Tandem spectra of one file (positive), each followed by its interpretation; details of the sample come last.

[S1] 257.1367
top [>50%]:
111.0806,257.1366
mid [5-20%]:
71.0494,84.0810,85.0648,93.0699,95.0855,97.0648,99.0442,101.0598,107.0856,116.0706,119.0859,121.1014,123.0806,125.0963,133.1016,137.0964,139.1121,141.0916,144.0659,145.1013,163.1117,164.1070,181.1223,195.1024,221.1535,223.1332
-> Ion formula probably C11H22NaO5+. Another ion of the same compound would help confirm this. Elutes at 2.6 min.
Assigned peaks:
  257.1366 = C11H22NaO5+ precursor
  181.1223 = C11H17O2+ (loss of H5NaO3)
  163.1117 = C11H15O+ (loss of H7NaO4)
  141.0916 = C8H13O2+ (loss of C3H9NaO3)
  139.1121 = C9H15O+ (loss of C2H7NaO4)
  137.0964 = C9H13O+ (loss of C2H9NaO4)
  133.1016 = C10H13+ (loss of CH9NaO5)
  125.0963 = C8H13O+ (loss of C3H9NaO4)
  123.0806 = C8H11O+ (loss of C3H11NaO4)
  121.1014 = C9H13+ (loss of C2H9NaO5)
  119.0859 = C9H11+ (loss of C2H11NaO5)
  111.0806 = C7H11O+ (loss of C4H11NaO4)
  107.0856 = C8H11+ (loss of C3H11NaO5)
  101.0598 = C5H9O2+ (loss of C6H13NaO3)
  99.0442 = C5H7O2+ (loss of C6H15NaO3)
  97.0648 = C6H9O+ (loss of C5H13NaO4)
  95.0855 = C7H11+ (loss of C4H11NaO5)
  93.0699 = C7H9+ (loss of C4H13NaO5)
  85.0648 = C5H9O+ (loss of C6H13NaO4)
  71.0494 = C4H7O+ (loss of C7H15NaO4)

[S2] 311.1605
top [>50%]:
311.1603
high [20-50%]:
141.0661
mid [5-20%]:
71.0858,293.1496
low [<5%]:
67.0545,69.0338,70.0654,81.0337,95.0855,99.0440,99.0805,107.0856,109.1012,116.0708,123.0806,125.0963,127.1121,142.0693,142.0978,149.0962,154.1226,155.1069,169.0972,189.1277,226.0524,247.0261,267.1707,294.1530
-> Likely formula C15H19NO5 ([M+NH4]+, ion C15H23N2O5+). Likely class: Carboxylic acids and derivatives. This scan alone may not settle the call. Elutes at 2.6 min.
Assigned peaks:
  311.1603 = C15H23N2O5+ precursor
  293.1496 = C15H21N2O4+ (loss of H2O)
  267.1707 = C14H23N2O3+ (loss of CO2)
  141.0661 = C6H9N2O2+ (loss of C9H14O3)
  125.0963 = C8H13O+ (loss of C7H10N2O4)
  116.0708 = C5H10NO2+ (loss of C10H13NO3)
  99.0805 = C6H11O+
  71.0858 = C5H11+
  70.0654 = C4H8N+
Candidates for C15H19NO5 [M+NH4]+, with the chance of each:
  2-(2-phenylbutanoylamino)pentanedioic acid, CCC(C(=O)NC(CCC(=O)O)C(=O)O)c1ccccc1, p=0.13
  2-(4-phenylbutanoylamino)pentanedioic acid, O=C(O)CCC(NC(=O)CCCc1ccccc1)C(=O)O, p=0.10
  not listed, p=0.77

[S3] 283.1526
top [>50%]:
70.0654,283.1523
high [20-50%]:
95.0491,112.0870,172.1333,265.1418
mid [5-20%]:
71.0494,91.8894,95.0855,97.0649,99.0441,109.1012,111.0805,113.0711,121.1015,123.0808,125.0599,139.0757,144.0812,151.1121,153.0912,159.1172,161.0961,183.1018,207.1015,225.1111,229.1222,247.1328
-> Mass differences fit H2O to 265.1418, 2 H2O to 247.1328, 3 H2O to 229.1222. By mass alone: 172.1333 C9H18NO2+, 159.1172 C12H15+, 151.1121 C10H15O+, 144.0812 C10H10N+, 139.0757 C8H11O2+, 125.0599 C7H9O2+, 123.0808 C8H11O+, 121.1015 C9H13+, 113.0711 C5H9N2O+, 112.0870 C5H10N3+, 111.0805 C7H11O+, 109.1012 C8H13+, 99.0441 C5H7O2+, 97.0649 C6H9O+, 95.0855 C7H11+, 95.0491 C6H7O+, 71.0494 C4H7O+, 70.0654 C4H8N+. Commonly read as 70.0654 (proline immonium), though other structures fit. Elutes at 2.7 min.
